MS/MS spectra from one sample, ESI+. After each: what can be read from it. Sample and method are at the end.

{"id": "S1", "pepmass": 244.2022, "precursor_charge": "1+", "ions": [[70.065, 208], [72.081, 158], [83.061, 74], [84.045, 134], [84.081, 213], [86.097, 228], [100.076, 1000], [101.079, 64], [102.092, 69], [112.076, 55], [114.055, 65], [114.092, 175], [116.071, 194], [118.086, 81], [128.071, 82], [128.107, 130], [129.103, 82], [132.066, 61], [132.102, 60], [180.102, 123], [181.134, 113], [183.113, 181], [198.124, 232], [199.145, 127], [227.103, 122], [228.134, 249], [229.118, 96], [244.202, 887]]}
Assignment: Best ion formula, uncertain: C12H26N3O2+. RT 23 s.
Peak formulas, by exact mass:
  70.065 C4H8N+
  72.081 C4H10N+
  83.061 C4H7N2+
  84.045 C4H6NO+
  84.081 C5H10N+
  86.097 C5H12N+
  100.076 C5H10NO+
  102.092 C5H12NO+
  112.076 C6H10NO+
  114.055 C5H8NO2+
  114.092 C6H12NO+
  116.071 C5H10NO2+
  118.086 C5H12NO2+
  128.071 C6H10NO2+
  128.107 C7H14NO+
  129.103 C6H13N2O+
  132.102 C6H14NO2+
  181.134 C10H17N2O+ loss of C2H9NO
  199.145 C10H19N2O2+ loss of C2H7N
  244.202 C12H26N3O2+ (precursor)

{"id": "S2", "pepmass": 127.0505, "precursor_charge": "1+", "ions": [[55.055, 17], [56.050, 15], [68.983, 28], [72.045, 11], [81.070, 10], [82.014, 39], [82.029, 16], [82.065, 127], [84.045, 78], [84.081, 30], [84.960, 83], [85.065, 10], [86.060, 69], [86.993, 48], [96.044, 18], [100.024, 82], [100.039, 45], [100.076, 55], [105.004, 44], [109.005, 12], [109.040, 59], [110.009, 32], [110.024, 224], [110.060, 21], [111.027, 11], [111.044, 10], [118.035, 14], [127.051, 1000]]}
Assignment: [M+H]+ of C5H6N2O2; best candidate, uncertain: Thymine, Cc1cnc(O)nc1O. RT 25 s.

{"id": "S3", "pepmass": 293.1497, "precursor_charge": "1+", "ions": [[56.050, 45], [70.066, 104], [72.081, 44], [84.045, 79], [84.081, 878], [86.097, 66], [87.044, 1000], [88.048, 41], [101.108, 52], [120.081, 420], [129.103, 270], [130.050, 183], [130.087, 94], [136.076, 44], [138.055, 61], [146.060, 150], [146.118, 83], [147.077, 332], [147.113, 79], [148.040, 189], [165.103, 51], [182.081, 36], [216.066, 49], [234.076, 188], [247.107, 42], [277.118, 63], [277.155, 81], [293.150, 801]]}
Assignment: Best ion formula, uncertain: C15H21N2O4+. RT 29 s.
Peak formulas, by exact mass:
  56.050 C3H6N+
  70.066 C4H8N+
  72.081 C4H10N+
  84.045 C4H6NO+
  84.081 C5H10N+
  86.097 C5H12N+
  87.044 C4H7O2+
  101.108 C5H13N2+
  120.081 C8H10N+
  129.103 C6H13N2O+
  130.050 C5H8NO3+
  130.087 C6H12NO2+
  136.076 C8H10NO+
  138.055 C7H8NO2+
  146.060 C9H8NO+
  146.118 C7H16NO2+
  147.077 C5H11N2O3+
  147.113 C6H15N2O2+
  148.040 C8H6NO2+
  165.103 C9H13N2O+
  216.066 C12H10NO3+ loss of C3H11NO
  234.076 C12H12NO4+ loss of C3H9N
  277.118 C14H17N2O4+ loss of CH4
  293.150 C15H21N2O4+ (precursor)

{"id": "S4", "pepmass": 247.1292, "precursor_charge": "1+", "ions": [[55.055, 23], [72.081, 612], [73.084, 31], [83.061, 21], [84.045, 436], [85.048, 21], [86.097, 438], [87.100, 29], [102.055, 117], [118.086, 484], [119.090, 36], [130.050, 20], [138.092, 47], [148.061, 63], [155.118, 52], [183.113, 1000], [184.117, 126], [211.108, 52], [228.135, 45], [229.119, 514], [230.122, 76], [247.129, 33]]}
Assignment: [M+H]+ of C10H18N2O5; a weak lead is H-glu-val-oh, CC(C)C(NC(=O)C(N)CCC(=O)O)C(=O)O or something close to it. Likely class: Carboxylic acids and derivatives. RT 22 s.
Ranked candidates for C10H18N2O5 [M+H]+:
  H-glu-val-oh, CC(C)C(NC(=O)C(N)CCC(=O)O)C(=O)O 0.65
  gamma-glutamylvaline, CC(C)C(NC(=O)CCC(N)C(=O)O)C(=O)O 0.04
  other 0.31
Peak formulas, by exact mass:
  72.081 C4H10N+
  84.045 C4H6NO+
  86.097 C5H12N+
  102.055 C4H8NO2+
  118.086 C5H12NO2+
  138.092 C8H12NO+
  148.061 C5H10NO4+ loss of C5H9NO
  155.118 C8H15N2O+ loss of C2H4O4
  183.113 C9H15N2O2+ loss of CH2O2 + H2O
  211.108 C10H15N2O3+ loss of 2 H2O
  229.119 C10H17N2O4+ loss of H2O
  247.129 C10H19N2O5+ (precursor)

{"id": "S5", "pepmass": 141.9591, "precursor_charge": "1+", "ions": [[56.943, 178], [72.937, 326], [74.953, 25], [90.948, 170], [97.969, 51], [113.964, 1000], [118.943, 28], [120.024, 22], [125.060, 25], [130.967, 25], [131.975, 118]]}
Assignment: Reads as inorganic or metal-containing ion. RT 29 s.

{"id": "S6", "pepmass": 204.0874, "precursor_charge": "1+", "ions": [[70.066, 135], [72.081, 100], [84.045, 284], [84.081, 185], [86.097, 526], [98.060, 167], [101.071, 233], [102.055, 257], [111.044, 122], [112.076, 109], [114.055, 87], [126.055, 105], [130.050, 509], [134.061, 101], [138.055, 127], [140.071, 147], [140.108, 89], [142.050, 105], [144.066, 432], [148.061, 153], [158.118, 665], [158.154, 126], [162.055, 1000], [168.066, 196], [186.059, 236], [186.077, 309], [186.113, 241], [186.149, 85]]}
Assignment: Likely formula C8H13NO5 ([M+H]+, ion C8H14NO5+). Likely class: Carboxylic acids and derivatives. A better scan would help confirm this. RT 30 s.
Peak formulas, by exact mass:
  70.066 C4H8N+
  72.081 C4H10N+
  84.045 C4H6NO+
  84.081 C5H10N+
  86.097 C5H12N+
  98.060 C5H8NO+
  102.055 C4H8NO2+
  111.044 C6H7O2+ loss of C2H7NO3
  112.076 C6H10NO+ loss of C2H4O4
  114.055 C5H8NO2+ loss of C3H6O3
  126.055 C6H8NO2+ loss of C2H6O3
  130.050 C5H8NO3+ loss of C3H6O2
  138.055 C7H8NO2+ loss of CH6O3
  140.071 C7H10NO2+ loss of CH2O2 + H2O
  142.050 C6H8NO3+ loss of C2H6O2
  144.066 C6H10NO3+ loss of C2H4O2
  148.061 C5H10NO4+ loss of C3H4O
  168.066 C8H10NO3+ loss of 2 H2O
  186.077 C8H12NO4+ loss of H2O

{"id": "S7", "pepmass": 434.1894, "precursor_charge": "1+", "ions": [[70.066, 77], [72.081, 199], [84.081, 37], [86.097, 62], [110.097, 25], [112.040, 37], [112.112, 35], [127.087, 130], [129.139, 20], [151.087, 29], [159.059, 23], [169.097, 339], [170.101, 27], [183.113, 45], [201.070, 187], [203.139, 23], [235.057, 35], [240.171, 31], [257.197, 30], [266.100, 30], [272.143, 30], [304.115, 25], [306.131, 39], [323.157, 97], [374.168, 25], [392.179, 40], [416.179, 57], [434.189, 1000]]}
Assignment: Likely formula C17H31N5O4S2 ([M+H]+, ion C17H32N5O4S2+). Likely class: Carboxylic acids and derivatives. RT 25 s.
Peak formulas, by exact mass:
  70.066 C4H8N+
  72.081 C4H10N+
  84.081 C5H10N+
  86.097 C5H12N+
  110.097 C7H12N+
  112.040 C5H6NO2+
  112.112 C7H14N+
  127.087 C6H11N2O+
  129.139 C7H17N2+
  151.087 C8H11N2O+
  159.059 C6H11N2OS+
  169.097 C8H13N2O2+
  183.113 C9H15N2O2+
  203.139 C9H19N2O3+
  240.171 C12H22N3O2+
  257.197 C12H25N4O2+
  266.100 C9H20N3O2S2+
  272.143 C12H22N3O2S+
  304.115 C12H22N3O2S2+
  306.131 C12H24N3O2S2+
  323.157 C12H27N4O2S2+
  374.168 C15H28N5O2S2+ loss of C2H4O2
  392.179 C15H30N5O3S2+ loss of C2H2O
  416.179 C17H30N5O3S2+ loss of H2O
  434.189 C17H32N5O4S2+ (precursor)

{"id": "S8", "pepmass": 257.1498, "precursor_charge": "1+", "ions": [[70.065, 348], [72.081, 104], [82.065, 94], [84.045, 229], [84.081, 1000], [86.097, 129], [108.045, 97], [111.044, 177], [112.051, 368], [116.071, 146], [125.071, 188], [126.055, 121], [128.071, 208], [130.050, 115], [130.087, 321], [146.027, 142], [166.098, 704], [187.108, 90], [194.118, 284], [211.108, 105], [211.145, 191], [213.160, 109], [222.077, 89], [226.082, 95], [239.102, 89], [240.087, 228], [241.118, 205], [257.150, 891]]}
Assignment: Likely formula C12H20N2O4 ([M+H]+, ion C12H21N2O4+). RT 21 s.
Ranked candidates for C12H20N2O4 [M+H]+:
  2-amino-6-(3-prop-2-ynoxypropanoylamino)hexanoic acid, C#CCOCCC(=O)NCCCCC(N)C(=O)O 0.23
  NC(CCCCNC(=O)C1CCC(=O)C1)C(=O)O 0.05
  other 0.72
Peak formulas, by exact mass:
  70.065 C4H8N+
  72.081 C4H10N+
  82.065 C5H8N+
  84.045 C4H6NO+
  84.081 C5H10N+
  86.097 C5H12N+
  108.045 C6H6NO+
  111.044 C6H7O2+
  116.071 C5H10NO2+
  125.071 C6H9N2O+
  126.055 C6H8NO2+
  128.071 C6H10NO2+
  130.050 C5H8NO3+
  130.087 C6H12NO2+
  187.108 C8H15N2O3+ loss of C4H6O
  194.118 C11H16NO2+ loss of CH5NO2
  211.108 C10H15N2O3+ loss of C2H6O
  211.145 C11H19N2O2+ loss of CH2O2
  213.160 C11H21N2O2+ loss of CO2
  241.118 C11H17N2O4+ loss of CH4
  257.150 C12H21N2O4+ (precursor)

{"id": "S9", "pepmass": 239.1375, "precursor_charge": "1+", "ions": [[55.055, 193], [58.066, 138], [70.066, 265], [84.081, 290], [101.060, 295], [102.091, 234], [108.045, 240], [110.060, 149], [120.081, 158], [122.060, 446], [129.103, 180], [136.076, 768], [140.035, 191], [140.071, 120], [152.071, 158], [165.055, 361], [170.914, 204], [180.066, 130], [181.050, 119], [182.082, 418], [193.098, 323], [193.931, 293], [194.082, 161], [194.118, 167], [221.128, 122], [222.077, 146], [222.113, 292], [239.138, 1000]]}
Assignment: Best ion formula, uncertain: C10H20N2NaO3+. A better scan would help confirm this. RT 29 s.
Peak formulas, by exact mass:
  55.055 C4H7+
  58.066 C3H8N+
  70.066 C4H8N+
  84.081 C5H10N+
  101.060 C5H9O2+
  102.091 C5H12NO+
  108.045 C6H6NO+
  110.060 C6H8NO+
  120.081 C8H10N+
  122.060 C7H8NO+
  129.103 C6H13N2O+
  136.076 C8H10NO+
  140.071 C7H10NO2+ loss of C3H10NNaO
  152.071 C8H10NO2+ loss of C2H10NNaO
  239.138 C10H20N2NaO3+ (precursor)

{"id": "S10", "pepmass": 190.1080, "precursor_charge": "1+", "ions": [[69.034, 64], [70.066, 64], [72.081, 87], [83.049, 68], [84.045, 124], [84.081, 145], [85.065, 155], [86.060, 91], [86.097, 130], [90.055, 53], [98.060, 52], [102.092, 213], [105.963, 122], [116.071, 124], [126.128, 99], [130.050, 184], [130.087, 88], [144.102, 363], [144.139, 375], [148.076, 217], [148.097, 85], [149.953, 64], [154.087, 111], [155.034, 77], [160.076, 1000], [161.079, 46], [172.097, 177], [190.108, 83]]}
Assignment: Composition C8H16NO4+; not identified further. Likely class: Carboxylic acids and derivatives. RT 29 s.
Peak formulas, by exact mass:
  69.034 C4H5O+
  70.066 C4H8N+
  72.081 C4H10N+
  83.049 C5H7O+
  84.045 C4H6NO+
  84.081 C5H10N+
  85.065 C5H9O+
  86.060 C4H8NO+
  86.097 C5H12N+
  90.055 C3H8NO2+
  98.060 C5H8NO+ loss of C3H8O3
  102.092 C5H12NO+ loss of C3H4O3
  116.071 C5H10NO2+ loss of C3H6O2
  130.050 C5H8NO3+ loss of C3H8O
  130.087 C6H12NO2+ loss of C2H4O2
  144.102 C7H14NO2+ loss of CH2O2
  148.097 C6H14NO3+ loss of C2H2O
  154.087 C8H12NO2+ loss of 2 H2O
  172.097 C8H14NO3+ loss of H2O
  190.108 C8H16NO4+ (precursor)

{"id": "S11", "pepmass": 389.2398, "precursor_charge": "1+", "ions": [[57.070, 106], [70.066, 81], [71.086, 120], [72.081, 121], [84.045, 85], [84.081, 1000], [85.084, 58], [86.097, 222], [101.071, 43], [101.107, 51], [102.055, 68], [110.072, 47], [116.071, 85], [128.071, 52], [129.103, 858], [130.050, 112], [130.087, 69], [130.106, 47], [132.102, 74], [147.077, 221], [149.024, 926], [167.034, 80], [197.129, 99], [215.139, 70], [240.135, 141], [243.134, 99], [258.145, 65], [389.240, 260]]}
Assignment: [M+H]+ of C17H32N4O6; a weak lead is Lys-Glu-Ile, CCC(C)C(NC(=O)C(CCC(=O)O)NC(=O)C(N)CCCCN)C(=O)O or something close to it. Likely class: Polypeptides. RT 26 s.
Peak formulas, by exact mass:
  57.070 C4H9+
  70.066 C4H8N+
  71.086 C5H11+
  72.081 C4H10N+
  84.045 C4H6NO+
  84.081 C5H10N+
  86.097 C5H12N+
  101.071 C4H9N2O+
  101.107 C5H13N2+
  102.055 C4H8NO2+
  110.072 C5H8N3+
  116.071 C5H10NO2+
  128.071 C6H10NO2+
  129.103 C6H13N2O+
  130.050 C5H8NO3+
  130.087 C6H12NO2+
  132.102 C6H14NO2+
  147.077 C5H11N2O3+
  149.024 C8H5O3+
  167.034 C8H7O4+
  197.129 C10H17N2O2+
  215.139 C10H19N2O3+
  240.135 C11H18N3O3+
  243.134 C11H19N2O4+
  258.145 C11H20N3O4+
  389.240 C17H33N4O6+ (precursor)

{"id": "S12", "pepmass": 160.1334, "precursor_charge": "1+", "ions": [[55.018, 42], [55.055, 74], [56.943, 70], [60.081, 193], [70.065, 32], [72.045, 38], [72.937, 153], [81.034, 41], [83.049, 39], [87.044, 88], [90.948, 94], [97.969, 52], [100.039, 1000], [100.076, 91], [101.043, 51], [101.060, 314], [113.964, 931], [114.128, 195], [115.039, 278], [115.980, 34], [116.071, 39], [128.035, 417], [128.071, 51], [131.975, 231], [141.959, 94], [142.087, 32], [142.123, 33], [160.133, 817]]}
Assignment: Best ion formula, uncertain: C8H18NO2+. Some main peaks are unassigned, so the spectrum may be mixed. RT 28 s.

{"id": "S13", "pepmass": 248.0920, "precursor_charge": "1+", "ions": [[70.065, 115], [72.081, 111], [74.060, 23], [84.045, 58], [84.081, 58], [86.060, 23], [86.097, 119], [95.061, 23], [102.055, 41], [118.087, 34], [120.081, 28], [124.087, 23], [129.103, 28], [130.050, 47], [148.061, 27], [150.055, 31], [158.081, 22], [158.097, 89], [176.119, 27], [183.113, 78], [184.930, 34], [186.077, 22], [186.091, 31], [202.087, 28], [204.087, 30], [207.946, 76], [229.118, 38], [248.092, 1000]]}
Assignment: Best ion formula, uncertain: C13H14NO4+. RT 27 s.

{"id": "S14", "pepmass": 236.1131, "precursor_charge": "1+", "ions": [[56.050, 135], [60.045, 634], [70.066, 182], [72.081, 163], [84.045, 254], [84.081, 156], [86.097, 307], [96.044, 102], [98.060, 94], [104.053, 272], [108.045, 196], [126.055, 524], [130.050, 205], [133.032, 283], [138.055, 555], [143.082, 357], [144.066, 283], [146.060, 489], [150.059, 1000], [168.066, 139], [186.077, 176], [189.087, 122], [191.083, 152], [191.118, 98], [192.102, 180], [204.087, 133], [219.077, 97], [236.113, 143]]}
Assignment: Composition C9H18NO6+; not identified further. Likely class: Organooxygen compounds. RT 22 s.
Peak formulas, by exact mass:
  56.050 C3H6N+
  60.045 C2H6NO+
  70.066 C4H8N+
  72.081 C4H10N+
  84.045 C4H6NO+
  84.081 C5H10N+
  86.097 C5H12N+
  96.044 C5H6NO+
  98.060 C5H8NO+
  108.045 C6H6NO+
  126.055 C6H8NO2+
  130.050 C5H8NO3+
  138.055 C7H8NO2+ loss of C2H10O4
  144.066 C6H10NO3+ loss of C3H8O3
  146.060 C9H8NO+ loss of H10O5
  168.066 C8H10NO3+ loss of CH8O3
  186.077 C8H12NO4+ loss of CH6O2
  204.087 C8H14NO5+ loss of CH4O
  236.113 C9H18NO6+ (precursor)

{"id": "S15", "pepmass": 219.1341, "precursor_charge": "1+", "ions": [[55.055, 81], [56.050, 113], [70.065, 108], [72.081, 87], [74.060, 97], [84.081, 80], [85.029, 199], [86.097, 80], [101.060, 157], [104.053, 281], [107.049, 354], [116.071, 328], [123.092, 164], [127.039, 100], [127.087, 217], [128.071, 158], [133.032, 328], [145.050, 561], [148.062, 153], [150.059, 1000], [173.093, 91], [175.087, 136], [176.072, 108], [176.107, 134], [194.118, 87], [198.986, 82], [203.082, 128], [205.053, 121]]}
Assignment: Mass differences fit C3H9NO2 to 128.071. By mass alone: 173.093 C7H13N2O3+, 148.062 C6H6N5+, 145.050 C6H9O4+, 128.071 C6H10NO2+, 127.087 C6H11N2O+, 116.071 C5H10NO2+, 101.060 C5H9O2+, 86.097 C5H12N+, 85.029 C4H5O2+, 84.081 C5H10N+, 74.060 C3H8NO+, 72.081 C4H10N+, 70.065 C4H8N+, 56.050 C3H6N+, 55.055 C4H7+. RT 25 s.

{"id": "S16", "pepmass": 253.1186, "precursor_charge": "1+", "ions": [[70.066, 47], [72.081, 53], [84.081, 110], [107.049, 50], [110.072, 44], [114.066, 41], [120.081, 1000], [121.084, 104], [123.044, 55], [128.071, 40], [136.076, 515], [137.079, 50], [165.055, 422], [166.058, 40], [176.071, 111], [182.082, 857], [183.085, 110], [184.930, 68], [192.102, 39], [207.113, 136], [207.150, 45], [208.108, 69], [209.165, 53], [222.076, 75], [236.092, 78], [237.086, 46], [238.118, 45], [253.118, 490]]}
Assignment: [M+H]+ of C12H16N2O4; a weak lead is H-Beta-Ala-Tyr-OH, NCCC(=O)NC(Cc1ccc(O)cc1)C(=O)O or something close to it. Likely class: Carboxylic acids and derivatives. RT 28 s.
Ranked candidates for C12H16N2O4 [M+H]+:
  CC(N)C(=O)NC(Cc1ccc(O)cc1)C(=O)O 0.30
  CNCC(=O)NC(Cc1ccc(O)cc1)C(=O)O 0.08
  H-Beta-Ala-Tyr-OH, NCCC(=O)NC(Cc1ccc(O)cc1)C(=O)O 0.05
  other 0.57
Peak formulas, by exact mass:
  70.066 C4H8N+
  72.081 C4H10N+
  84.081 C5H10N+
  107.049 C7H7O+
  120.081 C8H10N+
  123.044 C7H7O2+
  136.076 C8H10NO+
  165.055 C9H9O3+ loss of C3H8N2O
  176.071 C10H10NO2+ loss of C2H7NO2
  182.082 C9H12NO3+ loss of C3H5NO
  207.113 C11H15N2O2+ loss of CH2O2
  222.076 C11H12NO4+ loss of CH5N
  236.092 C12H14NO4+ loss of NH3
  253.118 C12H17N2O4+ (precursor)

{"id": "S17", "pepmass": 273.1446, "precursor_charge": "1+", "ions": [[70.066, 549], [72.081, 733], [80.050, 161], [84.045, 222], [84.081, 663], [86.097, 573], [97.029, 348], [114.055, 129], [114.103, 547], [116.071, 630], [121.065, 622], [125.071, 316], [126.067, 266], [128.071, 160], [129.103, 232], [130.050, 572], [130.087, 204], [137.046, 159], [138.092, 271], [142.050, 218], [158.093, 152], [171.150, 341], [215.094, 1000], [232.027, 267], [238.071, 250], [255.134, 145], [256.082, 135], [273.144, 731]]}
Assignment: Likely formula C12H20N2O5 ([M+H]+, ion C12H21N2O5+). A better scan would help confirm this. RT 22 s.
Peak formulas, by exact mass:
  70.066 C4H8N+
  72.081 C4H10N+
  80.050 C5H6N+
  84.045 C4H6NO+
  84.081 C5H10N+
  86.097 C5H12N+
  97.029 C5H5O2+
  114.055 C5H8NO2+
  116.071 C5H10NO2+
  121.065 C8H9O+
  125.071 C6H9N2O+
  128.071 C6H10NO2+
  129.103 C6H13N2O+
  130.050 C5H8NO3+
  130.087 C6H12NO2+
  138.092 C8H12NO+
  142.050 C6H8NO3+
  171.150 C9H19N2O+
  255.134 C12H19N2O4+ loss of H2O
  273.144 C12H21N2O5+ (precursor)

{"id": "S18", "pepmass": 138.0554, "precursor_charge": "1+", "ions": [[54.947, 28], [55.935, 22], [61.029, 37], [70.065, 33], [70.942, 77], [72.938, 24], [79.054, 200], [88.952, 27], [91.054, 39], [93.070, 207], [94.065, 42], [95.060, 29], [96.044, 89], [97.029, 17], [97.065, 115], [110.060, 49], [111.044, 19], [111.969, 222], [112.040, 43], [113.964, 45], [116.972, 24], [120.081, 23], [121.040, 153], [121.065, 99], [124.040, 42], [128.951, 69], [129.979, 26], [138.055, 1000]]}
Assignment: Best ion formula, uncertain: C7H8NO2+. RT 30 s.

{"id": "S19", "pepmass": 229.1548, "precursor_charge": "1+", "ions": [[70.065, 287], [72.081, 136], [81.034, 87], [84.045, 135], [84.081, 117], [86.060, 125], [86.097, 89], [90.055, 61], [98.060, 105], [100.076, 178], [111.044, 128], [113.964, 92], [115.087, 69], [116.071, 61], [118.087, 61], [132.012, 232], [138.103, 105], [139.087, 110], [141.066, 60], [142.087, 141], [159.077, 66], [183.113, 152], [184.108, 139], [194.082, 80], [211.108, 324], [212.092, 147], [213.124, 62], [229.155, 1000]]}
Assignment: Likely formula C11H20N2O3 ([M+H]+, ion C11H21N2O3+). A better scan would help confirm this. RT 25 s.
Peak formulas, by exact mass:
  70.065 C4H8N+
  72.081 C4H10N+
  81.034 C5H5O+
  84.045 C4H6NO+
  84.081 C5H10N+
  86.060 C4H8NO+
  86.097 C5H12N+
  90.055 C3H8NO2+
  98.060 C5H8NO+
  100.076 C5H10NO+
  111.044 C6H7O2+
  115.087 C5H11N2O+
  116.071 C5H10NO2+
  118.087 C5H12NO2+
  139.087 C7H11N2O+ loss of C4H10O2
  141.066 C6H9N2O2+ loss of C5H12O
  142.087 C7H12NO2+ loss of C4H9NO
  159.077 C6H11N2O3+ loss of C5H10
  183.113 C9H15N2O2+ loss of C2H6O
  213.124 C10H17N2O3+ loss of CH4
  229.155 C11H21N2O3+ (precursor)

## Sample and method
Organism or sample type: Homo sapiens
Acquired on: Q Exactive
Extract: methanol-water (1:1)
Material form: aqueous
Treatment: omnivore diet
Material: feces
Method: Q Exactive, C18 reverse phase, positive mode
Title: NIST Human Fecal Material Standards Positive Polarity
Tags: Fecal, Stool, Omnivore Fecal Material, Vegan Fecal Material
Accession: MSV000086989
